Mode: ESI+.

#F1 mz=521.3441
163.0753 (100)[C10H11O2+]  59.0495 (36)[C3H7O+]  105.0334 (28)[C7H5O+]  184.0733 (22)[C9H12O4+•]  104.1069 (20)  164.0787 (19)  89.0597 (15)  117.0909 (15)[C6H13O2+]  133.0857 (8)  95.0856 (7)[C7H11+]  125.0961 (7)[C8H13O+]  109.1010 (7)[C8H13+]  107.0855 (7)[C8H11+]  81.0700 (6)[C6H9+]  149.0600 (6)[C9H9O2+]  93.0699 (5)[C7H9+]  127.1117 (5)[C8H15O+]  111.0803 (5)[C7H11O+]
Result: Ion formula probably C28H50NaO7+. Another ion of the same compound would help confirm this. Estimated probability 0.52. Eluted at 4.2 min.

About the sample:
Source given for the study: environmental samples
Mass spectrometer: Q Exactive
Preparation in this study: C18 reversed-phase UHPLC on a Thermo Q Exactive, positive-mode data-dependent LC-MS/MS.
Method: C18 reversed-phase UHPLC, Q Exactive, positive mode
Dataset: EMP 500 Metabolomics
Tags: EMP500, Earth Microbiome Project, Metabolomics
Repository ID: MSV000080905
